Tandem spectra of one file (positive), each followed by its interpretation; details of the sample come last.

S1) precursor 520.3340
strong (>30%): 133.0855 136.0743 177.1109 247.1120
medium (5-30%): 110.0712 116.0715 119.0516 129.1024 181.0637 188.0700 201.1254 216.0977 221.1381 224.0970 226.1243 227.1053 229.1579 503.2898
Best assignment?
Ion formula probably C22H50NO12+. tR 3.8 min.
Peaks: 247.1120 C18H15O+ | 229.1579 C16H21O+ | 227.1053 C15H15O2+ | 226.1243 C15H16NO+ | 221.1381 C10H21O5+ | 201.1254 C14H17O+ | 188.0700 C11H10NO2+ | 181.0637 C13H9O+ | 177.1109 C8H17O4+ | 133.0855 C6H13O3+

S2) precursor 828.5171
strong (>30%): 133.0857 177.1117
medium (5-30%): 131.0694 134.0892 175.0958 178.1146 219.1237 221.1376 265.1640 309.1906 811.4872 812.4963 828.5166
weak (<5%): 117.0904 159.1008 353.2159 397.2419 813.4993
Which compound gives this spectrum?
[M+NH4]+ of C36H74O19; best candidate, uncertain: OCCOCCOCCOCCOCCOCCOCCOCCOCCOCCOCCOCCOCCOCCOCCOCCOCCOCCO. Class: Organooxygen compounds. tR 4.6 min.
Structure candidates for C36H74O19 [M+NH4]+, most likely first: OCCOCCOCCOCCOCCOCCOCCOCCOCCOCCOCCOCCOCCOCCOCCOCCOCCOCCO (61%) | other (39%)
Peaks: 828.5166 C36H78NO19+ (precursor) | 811.4872 C36H75O19+ (NH3 lost) | 353.2159 C16H33O8+ | 309.1906 C14H29O7+ | 265.1640 C12H25O6+ | 221.1376 C10H21O5+ | 219.1237 C10H19O5+ | 177.1117 C8H17O4+ | 175.0958 C8H15O4+ | 133.0857 C6H13O3+ | 131.0694 C6H11O3+

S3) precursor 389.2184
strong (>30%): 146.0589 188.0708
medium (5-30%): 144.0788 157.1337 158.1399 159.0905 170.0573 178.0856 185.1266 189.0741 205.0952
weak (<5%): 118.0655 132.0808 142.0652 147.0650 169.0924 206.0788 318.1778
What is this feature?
Tentatively CC(C)CC(NC(=O)C(C)N)C(=O)NC(Cc1c[nH]c2ccccc12)C(=O)O or a related isomer (C20H28N4O4, [M+H]+). A better scan would help confirm this. tR 4.2 min.
Structure candidates for C20H28N4O4 [M+H]+, most likely first: CC(C)CC(NC(=O)C(C)N)C(=O)NC(Cc1c[nH]c2ccccc12)C(=O)O (28%) | CCC(C)C(NC(=O)C(C)N)C(=O)NC(Cc1c[nH]c2ccccc12)C(=O)O (4%) | other (68%)
Peaks: 188.0708 C11H10NO2+ | 185.1266 C9H17N2O2+ | 178.0856 C10H12NO2+ | 159.0905 C10H11N2+ | 157.1337 C8H17N2O+ | 146.0589 C9H8NO+ | 142.0652 C10H8N+ | 118.0655 C8H8N+

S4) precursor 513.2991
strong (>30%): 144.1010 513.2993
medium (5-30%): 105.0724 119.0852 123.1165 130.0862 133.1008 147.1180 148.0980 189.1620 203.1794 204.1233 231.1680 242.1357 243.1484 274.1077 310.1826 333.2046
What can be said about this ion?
Ion formula probably C29H46KO5+. This ion alone may not settle the call. tR 6.2 min.
Peaks: 513.2993 C29H46KO5+ (precursor) | 333.2046 C20H29O4+ | 243.1484 C15H24K+ | 203.1794 C15H23+ | 189.1620 C14H21+ | 147.1180 C11H15+ | 133.1008 C10H13+ | 123.1165 C9H15+ | 119.0852 C9H11+

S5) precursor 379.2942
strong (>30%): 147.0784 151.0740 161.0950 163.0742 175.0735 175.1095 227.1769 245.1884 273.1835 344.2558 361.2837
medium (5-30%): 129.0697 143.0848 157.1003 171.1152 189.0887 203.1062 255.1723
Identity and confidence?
Ion formula probably C22H39N2O3+. A better scan would help confirm this. tR 6.5 min.
Peaks: 361.2837 C22H37N2O2+ (H2O lost) | 344.2558 C22H34NO2+ (H2O + NH3 lost) | 255.1723 C13H23N2O3+ | 227.1769 C12H23N2O2+ | 203.1062 C13H15O2+ | 175.1095 C7H15N2O3+ | 175.0735 C11H11O2+ | 171.1152 C13H15+ | 163.0742 C10H11O2+ | 161.0950 C11H13O+ | 157.1003 C12H13+ | 151.0740 C9H11O2+ | 143.0848 C11H11+ | 129.0697 C10H9+

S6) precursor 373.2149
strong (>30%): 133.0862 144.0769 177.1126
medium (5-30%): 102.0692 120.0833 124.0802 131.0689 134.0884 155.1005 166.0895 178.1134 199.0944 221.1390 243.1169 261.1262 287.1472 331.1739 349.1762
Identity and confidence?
Ion formula probably C21H29N2O4+. A better scan would help confirm this. tR 4.4 min.
Peaks: 243.1169 C19H15+ | 199.0944 C10H15O4+ | 131.0689 C6H11O3+

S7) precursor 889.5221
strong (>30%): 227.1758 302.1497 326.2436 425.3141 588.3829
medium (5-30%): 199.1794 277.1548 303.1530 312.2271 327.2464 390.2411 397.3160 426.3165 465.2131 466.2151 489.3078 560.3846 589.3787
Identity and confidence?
Tentatively CC(C)CC(N)C(=O)NC(CC(C)C)C(=O)NC(C(=O)NC(C(=O)NC(Cc1ccc(O)cc1)C(=O)N1CCCC1C(=O)NC(Cc1c[nH]c2ccccc12)C(=O)O)C(C)C)C(C)C or a related isomer (C47H68N8O9, [M+H]+). Class: Polypeptides. tR 5.8 min.
Structure candidates for C47H68N8O9 [M+H]+, most likely first: CC(C)CC(N)C(=O)NC(CC(C)C)C(=O)NC(C(=O)NC(C(=O)NC(Cc1ccc(O)cc1)C(=O)N1CCCC1C(=O)NC(Cc1c[nH]c2ccccc12)C(=O)O)C(C)C)C(C)C (67%) | other (33%)
Peaks: 302.1497 C16H20N3O3+ | 227.1758 C12H23N2O2+ | 199.1794 C11H23N2O+

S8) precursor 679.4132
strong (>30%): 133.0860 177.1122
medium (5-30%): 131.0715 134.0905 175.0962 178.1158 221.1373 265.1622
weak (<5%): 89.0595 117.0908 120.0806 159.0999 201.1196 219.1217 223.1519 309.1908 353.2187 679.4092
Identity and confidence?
[M+H]+ of C30H62O16; best candidate, uncertain: HO-PEG15-OH, OCCOCCOCCOCCOCCOCCOCCOCCOCCOCCOCCOCCOCCOCCOCCO. Class: Organooxygen compounds. tR 4.3 min.
Structure candidates for C30H62O16 [M+H]+, most likely first: HO-PEG15-OH, OCCOCCOCCOCCOCCOCCOCCOCCOCCOCCOCCOCCOCCOCCOCCO (59%) | other (41%)
Peaks: 679.4092 C30H63O16+ (precursor) | 353.2187 C16H33O8+ | 265.1622 C12H25O6+ | 221.1373 C10H21O5+ | 219.1217 C10H19O5+ | 177.1122 C8H17O4+ | 175.0962 C8H15O4+ | 133.0860 C6H13O3+ | 131.0715 C6H11O3+

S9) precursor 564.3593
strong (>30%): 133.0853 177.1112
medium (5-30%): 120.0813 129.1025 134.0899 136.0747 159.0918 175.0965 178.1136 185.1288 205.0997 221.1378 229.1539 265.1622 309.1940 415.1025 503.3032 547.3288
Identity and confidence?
Likely dodecaethylene glycol, OCCOCCOCCOCCOCCOCCOCCOCCOCCOCCOCCOCCO (C24H50O13, [M+NH4]+). Class: Organooxygen compounds. tR 3.9 min.
Structure candidates for C24H50O13 [M+NH4]+, most likely first: dodecaethylene glycol, OCCOCCOCCOCCOCCOCCOCCOCCOCCOCCOCCOCCO (81%) | other (19%)
Peaks: 547.3288 C24H51O13+ (NH3 lost) | 503.3032 C22H47O12+ (C2H7NO lost) | 265.1622 C12H25O6+ | 221.1378 C10H21O5+ | 205.0997 C16H13+ | 177.1112 C8H17O4+ | 175.0965 C8H15O4+ | 133.0853 C6H13O3+

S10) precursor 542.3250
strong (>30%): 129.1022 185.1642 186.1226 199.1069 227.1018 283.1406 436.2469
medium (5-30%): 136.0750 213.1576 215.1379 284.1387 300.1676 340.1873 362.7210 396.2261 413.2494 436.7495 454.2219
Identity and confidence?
Likely formula C25H43N5O8 ([M+H]+, ion C25H44N5O8+). A better scan would help confirm this. tR 4.1 min.
Peaks: 454.2219 C21H32N3O8+ (C4H12N2 lost) | 436.2469 C22H34N3O6+ | 413.2494 C22H37O7+ | 340.1873 C16H26N3O5+ | 284.1387 C16H18N3O2+ | 227.1018 C10H15N2O4+ | 215.1379 C10H19N2O3+ | 199.1069 C9H15N2O3+ | 186.1226 C8H16N3O2+ | 185.1642 C10H21N2O+ | 136.0750 C8H10NO+ | 129.1022 C6H13N2O+

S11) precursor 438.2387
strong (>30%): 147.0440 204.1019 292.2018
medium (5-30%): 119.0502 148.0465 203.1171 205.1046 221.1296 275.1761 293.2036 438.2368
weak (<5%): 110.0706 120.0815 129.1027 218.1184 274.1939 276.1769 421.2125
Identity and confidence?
Likely Dicoumaroyl Spermidine, O=C(C=Cc1ccc(O)cc1)NCCCCNCCCNC(=O)C=Cc1ccc(O)cc1 (C25H31N3O4, [M+H]+). tR 4.1 min.
Structure candidates for C25H31N3O4 [M+H]+, most likely first: Dicoumaroyl Spermidine, O=C(C=Cc1ccc(O)cc1)NCCCCNCCCNC(=O)C=Cc1ccc(O)cc1 (78%) | O=C1CC(c2ccc(O)cc2)NCCCN(C(=O)C=Cc2ccc(O)cc2)CCCCN1 (7%) | other (15%)
Peaks: 438.2368 C25H32N3O4+ (precursor) | 292.2018 C16H26N3O2+ | 274.1939 C16H24N3O+ | 221.1296 C12H17N2O2+ | 204.1019 C12H14NO2+ | 203.1171 C12H15N2O+ | 147.0440 C9H7O2+ coumaroyl acylium | 119.0502 C8H7O+

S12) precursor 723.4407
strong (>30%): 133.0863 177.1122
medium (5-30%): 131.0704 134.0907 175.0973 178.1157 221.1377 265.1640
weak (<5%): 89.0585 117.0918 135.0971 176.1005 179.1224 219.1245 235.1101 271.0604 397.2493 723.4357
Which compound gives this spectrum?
[M+H]+ of C32H66O17; best candidate, uncertain: HO-PEG16-OH, OCCOCCOCCOCCOCCOCCOCCOCCOCCOCCOCCOCCOCCOCCOCCOCCO. A better scan would help confirm this. tR 4.4 min.
Structure candidates for C32H66O17 [M+H]+, most likely first: HO-PEG16-OH, OCCOCCOCCOCCOCCOCCOCCOCCOCCOCCOCCOCCOCCOCCOCCOCCO (51%) | other (49%)
Peaks: 723.4357 C32H67O17+ (precursor) | 265.1640 C12H25O6+ | 221.1377 C10H21O5+ | 177.1122 C8H17O4+ | 175.0973 C8H15O4+ | 133.0863 C6H13O3+ | 131.0704 C6H11O3+

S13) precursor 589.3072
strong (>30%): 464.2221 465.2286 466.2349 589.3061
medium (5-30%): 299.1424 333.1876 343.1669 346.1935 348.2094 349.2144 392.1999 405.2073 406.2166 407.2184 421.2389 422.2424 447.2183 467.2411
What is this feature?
Likely formula C33H40N4O6 ([M+H]+, ion C33H41N4O6+). Class: Tetrapyrroles and derivatives. A better scan would help confirm this. tR 6.1 min.
Structure candidates for C33H40N4O6 [M+H]+, most likely first: CCC1=C(C)C(C=c2[nH]c(=Cc3[nH]c(CC4NC(=O)C(C)=C4CC)c(C)c3CCC(=O)O)c(CCC(=O)O)c2C)=NC1=O (38%) | other (62%)
Peaks: 589.3061 C33H41N4O6+ (precursor) | 465.2286 C28H33O6+ | 447.2183 C28H31O5+ | 405.2073 C26H29O4+ | 333.1876 C23H25O2+

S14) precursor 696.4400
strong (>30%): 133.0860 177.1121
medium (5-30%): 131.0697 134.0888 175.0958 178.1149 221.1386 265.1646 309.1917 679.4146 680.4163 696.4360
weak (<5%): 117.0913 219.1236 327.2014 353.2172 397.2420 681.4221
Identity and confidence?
[M+NH4]+ of C30H62O16; best candidate, uncertain: HO-PEG15-OH, OCCOCCOCCOCCOCCOCCOCCOCCOCCOCCOCCOCCOCCOCCOCCO. Class: Organooxygen compounds. tR 4.3 min.
Structure candidates for C30H62O16 [M+NH4]+, most likely first: HO-PEG15-OH, OCCOCCOCCOCCOCCOCCOCCOCCOCCOCCOCCOCCOCCOCCOCCO (70%) | other (30%)
Peaks: 696.4360 C30H66NO16+ (precursor) | 679.4146 C30H63O16+ (NH3 lost) | 353.2172 C16H33O8+ | 309.1917 C14H29O7+ | 265.1646 C12H25O6+ | 221.1386 C10H21O5+ | 177.1121 C8H17O4+ | 175.0958 C8H15O4+ | 133.0860 C6H13O3+ | 131.0697 C6H11O3+

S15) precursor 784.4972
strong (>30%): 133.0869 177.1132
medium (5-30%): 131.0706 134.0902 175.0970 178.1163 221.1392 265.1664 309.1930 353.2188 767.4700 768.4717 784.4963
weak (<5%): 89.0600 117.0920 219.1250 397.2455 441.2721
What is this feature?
[M+NH4]+ of C34H70O18; best candidate, uncertain: HO-PEG17-OH, OCCOCCOCCOCCOCCOCCOCCOCCOCCOCCOCCOCCOCCOCCOCCOCCOCCO. A better scan would help confirm this. tR 4.5 min.
Structure candidates for C34H70O18 [M+NH4]+, most likely first: HO-PEG17-OH, OCCOCCOCCOCCOCCOCCOCCOCCOCCOCCOCCOCCOCCOCCOCCOCCOCCO (64%) | other (36%)
Peaks: 784.4963 C34H74NO18+ (precursor) | 767.4700 C34H71O18+ (NH3 lost) | 353.2188 C16H33O8+ | 265.1664 C12H25O6+ | 221.1392 C10H21O5+ | 177.1132 C8H17O4+ | 175.0970 C8H15O4+ | 133.0869 C6H13O3+ | 131.0706 C6H11O3+

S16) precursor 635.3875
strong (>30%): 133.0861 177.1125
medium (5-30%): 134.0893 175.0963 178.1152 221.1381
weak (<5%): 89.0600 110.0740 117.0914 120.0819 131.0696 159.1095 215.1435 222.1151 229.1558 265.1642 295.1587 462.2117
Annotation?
[M+H]+ of C28H58O15; best candidate, uncertain: HO-PEG14-OH, OCCOCCOCCOCCOCCOCCOCCOCCOCCOCCOCCOCCOCCOCCO. Class: Organooxygen compounds. tR 4.2 min.
Structure candidates for C28H58O15 [M+H]+, most likely first: HO-PEG14-OH, OCCOCCOCCOCCOCCOCCOCCOCCOCCOCCOCCOCCOCCOCCO (56%) | other (44%)
Peaks: 221.1381 C10H21O5+ | 177.1125 C8H17O4+ | 175.0963 C8H15O4+ | 133.0861 C6H13O3+ | 131.0696 C6H11O3+ | 117.0914 C6H13O2+

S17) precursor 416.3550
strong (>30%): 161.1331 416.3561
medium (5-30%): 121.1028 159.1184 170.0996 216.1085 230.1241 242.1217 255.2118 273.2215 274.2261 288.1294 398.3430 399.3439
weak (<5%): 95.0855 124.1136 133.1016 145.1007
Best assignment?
Likely Tomatidine, CC1CCC2(NC1)OC1CC3C4CCC5CC(O)CCC5(C)C4CCC3(C)C1C2C (C27H45NO2, [M+H]+). Class: Steroids and steroid derivatives. tR 6.8 min.
Structure candidates for C27H45NO2 [M+H]+, most likely first: Tomatidine, CC1CCC2(NC1)OC1CC3C4CCC5CC(O)CCC5(C)C4CCC3(C)C1C2C (84%) | other (16%)
Peaks: 416.3561 C27H46NO2+ (precursor) | 398.3430 C27H44NO+ (H2O lost) | 273.2215 C19H29O+ | 255.2118 C19H27+ | 161.1331 C12H17+ | 159.1184 C12H15+ | 145.1007 C11H13+ | 133.1016 C10H13+ | 124.1136 C8H14N+ | 121.1028 C9H13+ | 95.0855 C7H11+

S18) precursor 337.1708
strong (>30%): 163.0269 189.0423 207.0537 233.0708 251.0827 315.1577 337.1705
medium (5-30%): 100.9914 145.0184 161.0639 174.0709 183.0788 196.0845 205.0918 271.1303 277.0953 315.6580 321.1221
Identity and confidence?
Likely calcium adduct ion: CaC17H29O4+. tR 4.2 min.

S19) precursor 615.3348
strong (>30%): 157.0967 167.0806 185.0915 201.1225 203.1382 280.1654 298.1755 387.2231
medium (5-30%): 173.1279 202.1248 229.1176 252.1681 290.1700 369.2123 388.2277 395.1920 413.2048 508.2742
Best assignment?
Likely formula C27H46N6O10 ([M+H]+, ion C27H47N6O10+). Class: Polypeptides. tR 4.0 min.
Peaks: 508.2742 C24H38N5O7+ | 413.2048 C18H29N4O7+ | 290.1700 C12H24N3O5+ | 280.1654 C14H22N3O3+ | 203.1382 C9H19N2O3+ | 201.1225 C9H17N2O3+ | 185.0915 C8H13N2O3+ | 173.1279 C8H17N2O2+ | 167.0806 C8H11N2O2+ | 157.0967 C7H13N2O2+

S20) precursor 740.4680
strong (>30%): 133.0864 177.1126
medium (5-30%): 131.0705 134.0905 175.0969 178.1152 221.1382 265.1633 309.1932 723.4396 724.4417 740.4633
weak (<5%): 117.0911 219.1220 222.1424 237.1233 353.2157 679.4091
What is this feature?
Likely HO-PEG16-OH, OCCOCCOCCOCCOCCOCCOCCOCCOCCOCCOCCOCCOCCOCCOCCOCCO or a close isomer (C32H66O17, [M+NH4]+). tR 4.4 min.
Structure candidates for C32H66O17 [M+NH4]+, most likely first: HO-PEG16-OH, OCCOCCOCCOCCOCCOCCOCCOCCOCCOCCOCCOCCOCCOCCOCCOCCO (40%) | other (60%)
Peaks: 740.4633 C32H70NO17+ (precursor) | 723.4396 C32H67O17+ (NH3 lost) | 353.2157 C16H33O8+ | 265.1633 C12H25O6+ | 221.1382 C10H21O5+ | 177.1126 C8H17O4+ | 175.0969 C8H15O4+ | 133.0864 C6H13O3+ | 131.0705 C6H11O3+

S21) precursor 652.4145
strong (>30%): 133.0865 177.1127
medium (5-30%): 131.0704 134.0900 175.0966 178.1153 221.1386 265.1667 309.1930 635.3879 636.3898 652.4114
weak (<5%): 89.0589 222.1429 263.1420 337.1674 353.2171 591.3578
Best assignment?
[M+NH4]+ of C28H58O15; best candidate, uncertain: HO-PEG14-OH, OCCOCCOCCOCCOCCOCCOCCOCCOCCOCCOCCOCCOCCOCCO. A better scan would help confirm this. tR 4.2 min.
Structure candidates for C28H58O15 [M+NH4]+, most likely first: HO-PEG14-OH, OCCOCCOCCOCCOCCOCCOCCOCCOCCOCCOCCOCCOCCOCCO (55%) | other (45%)
Peaks: 652.4114 C28H62NO15+ (precursor) | 635.3879 C28H59O15+ (NH3 lost) | 221.1386 C10H21O5+ | 177.1127 C8H17O4+ | 175.0966 C8H15O4+ | 133.0865 C6H13O3+ | 131.0704 C6H11O3+

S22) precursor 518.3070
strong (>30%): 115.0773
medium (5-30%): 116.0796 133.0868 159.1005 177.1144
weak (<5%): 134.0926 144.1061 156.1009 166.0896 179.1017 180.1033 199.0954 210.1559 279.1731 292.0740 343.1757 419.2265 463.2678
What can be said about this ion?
Ion formula probably C27H45NNaO7+. This ion alone may not settle the call. Much of the strong signal is not assigned to this ion. tR 6.0 min.

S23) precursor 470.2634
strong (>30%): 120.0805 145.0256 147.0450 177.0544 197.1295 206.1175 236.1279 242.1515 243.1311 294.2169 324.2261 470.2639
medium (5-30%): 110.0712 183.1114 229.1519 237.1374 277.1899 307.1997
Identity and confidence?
Ion formula probably C26H36N3O5+. tR 4.0 min.
Peaks: 470.2639 C26H36N3O5+ (precursor) | 324.2261 C17H30N3O3+ | 307.1997 C17H27N2O3+ | 294.2169 C16H28N3O2+ | 277.1899 C16H25N2O2+ | 243.1311 C11H19N2O4+ | 237.1374 C16H17N2+ | 236.1279 C13H18NO3+ | 229.1519 C11H21N2O3+ | 206.1175 C12H16NO2+ | 197.1295 C10H17N2O2+ | 183.1114 C9H15N2O2+ | 177.0544 C10H9O3+ | 147.0450 C9H7O2+ | 145.0256 C4H5N2O4+ | 120.0805 C8H10N+ | 110.0712 C5H8N3+

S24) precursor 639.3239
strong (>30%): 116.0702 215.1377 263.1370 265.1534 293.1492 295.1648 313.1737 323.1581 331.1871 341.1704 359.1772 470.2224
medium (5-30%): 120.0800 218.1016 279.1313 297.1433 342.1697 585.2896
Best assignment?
Likely formula C30H46N4O11 ([M+H]+, ion C30H47N4O11+). Class: Carboxylic acids and derivatives. A better scan would help confirm this. tR 4.0 min.
Structure candidates for C30H46N4O11 [M+H]+, most likely first: CC(C)CC(NC(=O)C(NCC(=O)C(O)C(O)C(O)CO)C(C)O)C(=O)NC(Cc1ccccc1)C(=O)N1CCCC1C(=O)O (in silico) (16%) | other (84%)
Peaks: 585.2896 C30H41N4O8+ (3 H2O lost) | 295.1648 C15H23N2O4+ | 293.1492 C15H21N2O4+ | 218.1016 C9H16NO5+ | 215.1377 C10H19N2O3+ | 120.0800 C8H10N+ | 116.0702 C5H10NO2+

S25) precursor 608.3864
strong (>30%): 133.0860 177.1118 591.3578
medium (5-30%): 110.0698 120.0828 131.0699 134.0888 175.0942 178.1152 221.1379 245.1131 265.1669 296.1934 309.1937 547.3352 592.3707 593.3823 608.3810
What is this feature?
Likely HO-PEG13-OH, OCCOCCOCCOCCOCCOCCOCCOCCOCCOCCOCCOCCOCCO (C26H54O14, [M+NH4]+). Class: Organooxygen compounds. tR 4.1 min.
Structure candidates for C26H54O14 [M+NH4]+, most likely first: HO-PEG13-OH, OCCOCCOCCOCCOCCOCCOCCOCCOCCOCCOCCOCCOCCO (71%) | other (29%)
Peaks: 608.3810 C26H58NO14+ (precursor) | 591.3578 C26H55O14+ (NH3 lost) | 547.3352 C24H51O13+ (C2H7NO lost) | 221.1379 C10H21O5+ | 177.1118 C8H17O4+ | 133.0860 C6H13O3+ | 131.0699 C6H11O3+

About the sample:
Organisms in the study include: Homo sapiens, Rattus norvegicus
Instrument: maXis
Preparation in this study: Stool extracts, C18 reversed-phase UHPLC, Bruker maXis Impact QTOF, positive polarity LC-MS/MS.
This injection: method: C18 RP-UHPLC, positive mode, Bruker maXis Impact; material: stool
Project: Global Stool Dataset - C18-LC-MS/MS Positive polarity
Keywords: Stool
